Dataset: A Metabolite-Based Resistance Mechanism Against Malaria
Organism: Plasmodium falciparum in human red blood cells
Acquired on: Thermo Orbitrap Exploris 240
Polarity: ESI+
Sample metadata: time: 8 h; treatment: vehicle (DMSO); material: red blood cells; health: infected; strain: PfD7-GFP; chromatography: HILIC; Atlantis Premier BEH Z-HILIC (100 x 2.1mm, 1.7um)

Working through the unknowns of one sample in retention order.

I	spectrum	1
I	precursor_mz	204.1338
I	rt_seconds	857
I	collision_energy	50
- 84.081 : 100.0 <C5H10N+ loss of C3H8N2O3>
- 129.102 : 36.5 <C6H13N2O+ loss of C2H5NO2>
- 130.086 : 26.7 <C6H12NO2+ loss of C2H6N2O>
- 130.167 : 11.7
- 147.113 : 21.1 <C6H15N2O2+ loss of C2H3NO>
-> [M+H]+ of C8H17N3O3; a weak lead is GK dipeptide, NCCCCC(NC(=O)CN)C(=O)O or something close to it. Confidence 0.51.
Chance of each structure for C8H17N3O3 [M+H]+: GK dipeptide, NCCCCC(NC(=O)CN)C(=O)O 0.51 | lysylglycine, NCCCCC(N)C(=O)NCC(=O)O 0.10 | something else 0.39

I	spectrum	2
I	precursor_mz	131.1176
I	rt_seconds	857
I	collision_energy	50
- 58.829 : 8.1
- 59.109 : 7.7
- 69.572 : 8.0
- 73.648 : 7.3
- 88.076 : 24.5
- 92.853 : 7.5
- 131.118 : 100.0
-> The ion is C6H15N2O+. This scan alone may not settle the call.

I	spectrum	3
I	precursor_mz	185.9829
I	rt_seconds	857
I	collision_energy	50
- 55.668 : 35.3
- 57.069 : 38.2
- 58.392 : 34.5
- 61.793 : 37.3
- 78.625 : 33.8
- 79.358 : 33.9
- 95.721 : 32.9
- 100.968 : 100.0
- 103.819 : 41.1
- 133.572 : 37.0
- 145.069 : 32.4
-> Reads as inorganic or metal-containing ion. This scan alone may not settle the call. Confidence 0.78.

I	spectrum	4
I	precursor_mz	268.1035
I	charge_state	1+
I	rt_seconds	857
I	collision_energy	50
- 57.111 : 7.6
- 65.998 : 8.2
- 92.473 : 8.4
- 136.062 : 100.0 <C5H6N5+ loss of C5H8O4>
- 193.121 : 6.9
- 259.653 : 8.0
-> The ion is C10H14N5O4+. Confidence 0.97.
Chance of each structure for C10H13N5O4 [M+H]+: 2-(hydroxymethyl)-5-(2-imino-1H-purin-9-yl)oxolane-3,4-diol, N=c1nc2c(c[nH]1)ncn2C1OC(CO)C(O)C1O 0.16 | Adenosine, Nc1ncnc2c1ncn2C1OC(CO)C(O)C1O 0.07 | Nc1nncc2c1ncn2C1OC(CO)C(O)C1O 0.04 | something else 0.73

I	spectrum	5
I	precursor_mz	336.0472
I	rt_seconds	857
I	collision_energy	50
- 63.667 : 20.7
- 92.350 : 19.9
- 97.029 : 74.2 <C5H5O2+>
- 100.132 : 22.6
- 124.039 : 100.0 <C6H6NO2+ (piece *[n+]1cccc(C(=O)[O-])c1)>
- 162.665 : 20.2
-> Likely nicotinate mononucleotide, O=C([O-])c1ccc[n+](C2OC(COP(=O)(O)O)C(O)C2O)c1 (C11H14NO9P, [M+H]+). Confidence 0.90.
Chance of each structure for C11H14NO9P [M+H]+: nicotinate mononucleotide, O=C([O-])c1ccc[n+](C2OC(COP(=O)(O)O)C(O)C2O)c1 0.90 | something else 0.10

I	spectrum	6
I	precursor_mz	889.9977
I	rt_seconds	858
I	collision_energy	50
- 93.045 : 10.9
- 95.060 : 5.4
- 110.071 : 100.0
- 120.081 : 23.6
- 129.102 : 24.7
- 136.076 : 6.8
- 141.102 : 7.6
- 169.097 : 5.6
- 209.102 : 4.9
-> Fragments with one fitting formula: 169.097 C8H13N2O2+, 141.102 C7H13N2O+, 136.076 C8H10NO+, 129.102 C6H13N2O+, 120.081 C8H10N+, 110.071 C5H8N3+, 95.060 C5H7N2+, 93.045 C5H5N2+. No confident formula. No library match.

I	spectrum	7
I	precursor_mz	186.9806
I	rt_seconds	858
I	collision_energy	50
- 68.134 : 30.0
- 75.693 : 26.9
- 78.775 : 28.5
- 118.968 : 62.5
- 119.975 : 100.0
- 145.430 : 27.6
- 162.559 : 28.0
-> Reads as inorganic or metal-containing ion. This scan alone may not settle the call. Confidence 0.78.

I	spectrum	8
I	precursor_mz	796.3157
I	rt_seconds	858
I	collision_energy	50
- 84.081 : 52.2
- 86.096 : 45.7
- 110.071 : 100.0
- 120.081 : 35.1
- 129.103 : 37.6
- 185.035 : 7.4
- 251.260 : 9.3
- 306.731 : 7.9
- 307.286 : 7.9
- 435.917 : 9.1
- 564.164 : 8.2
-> Fragments with one fitting formula: 129.103 C6H13N2O+, 120.081 C8H10N+, 110.071 C5H8N3+, 86.096 C5H12N+, 84.081 C5H10N+. No confident formula. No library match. The spectrum may be mixed.

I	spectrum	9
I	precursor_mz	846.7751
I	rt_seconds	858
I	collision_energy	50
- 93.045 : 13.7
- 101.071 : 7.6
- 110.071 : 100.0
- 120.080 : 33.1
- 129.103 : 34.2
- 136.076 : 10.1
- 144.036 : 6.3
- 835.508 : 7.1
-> Fragments with one fitting formula: 136.076 C8H10NO+, 129.103 C6H13N2O+, 120.080 C8H10N+, 110.071 C5H8N3+, 93.045 C5H5N2+. No confident formula. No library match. The spectrum may be mixed.

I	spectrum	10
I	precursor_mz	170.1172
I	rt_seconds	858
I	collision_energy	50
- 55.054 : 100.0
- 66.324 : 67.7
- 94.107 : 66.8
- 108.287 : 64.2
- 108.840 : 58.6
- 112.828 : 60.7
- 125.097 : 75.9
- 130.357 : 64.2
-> The ion is C9H16NO2+. Some main peaks are unassigned, so the spectrum may be mixed.

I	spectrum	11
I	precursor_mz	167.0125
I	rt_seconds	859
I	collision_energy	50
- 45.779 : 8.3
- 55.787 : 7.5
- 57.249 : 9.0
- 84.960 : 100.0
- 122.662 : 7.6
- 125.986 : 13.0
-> Reads as inorganic or metal-containing ion. This scan alone may not settle the call. Confidence 0.78.

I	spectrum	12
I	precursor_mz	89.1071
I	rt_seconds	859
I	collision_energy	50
- 47.095 : 9.7
- 48.774 : 11.1
- 53.189 : 10.5
- 54.236 : 9.2
- 55.699 : 12.2
- 72.081 : 100.0 <C4H10N+ loss of NH3>
-> Likely formula C4H12N2 ([M+H]+, ion C4H13N2+). Class: Organonitrogen compounds. This scan alone may not settle the call. Confidence 0.85.
Chance of each structure for C4H12N2 [M+H]+: Putrescine, NCCCCN 0.33 | 1,1-Dimethylethylenediamine, CN(C)CCN 0.03 | something else 0.64

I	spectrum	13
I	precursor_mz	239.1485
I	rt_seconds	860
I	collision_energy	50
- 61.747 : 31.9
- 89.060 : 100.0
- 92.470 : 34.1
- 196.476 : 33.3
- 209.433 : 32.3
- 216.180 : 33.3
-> The ion is C10H23O6+. This scan alone may not settle the call.

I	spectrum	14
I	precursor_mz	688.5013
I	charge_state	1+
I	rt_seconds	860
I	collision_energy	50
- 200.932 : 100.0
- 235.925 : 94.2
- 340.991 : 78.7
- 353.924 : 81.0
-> Reads as inorganic or metal-containing ion. Confidence 0.65. The spectrum may be mixed.

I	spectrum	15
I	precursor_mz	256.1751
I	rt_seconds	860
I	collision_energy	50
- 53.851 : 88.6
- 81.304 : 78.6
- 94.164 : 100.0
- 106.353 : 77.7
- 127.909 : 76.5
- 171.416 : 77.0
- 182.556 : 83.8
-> The ion is C10H26NO6+. Another ion of the same compound would help confirm this. Some main peaks are unassigned, so the spectrum may be mixed.

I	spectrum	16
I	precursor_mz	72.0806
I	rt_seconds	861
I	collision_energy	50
- 44.049 : 5.5 <C2H6N+ loss of C2H4>
- 49.640 : 3.2
- 52.124 : 3.9
- 55.054 : 9.6 <C4H7+ loss of NH3>
- 72.081 : 100.0 <precursor>
-> Likely formula C4H9N ([M+H]+, ion C4H10N+). Confidence 0.88.
Chance of each structure for C4H9N [M+H]+: Pyrrolidine, C1CCNC1 0.18 | butan-1-imine, CCCC=N 0.03 | something else 0.79
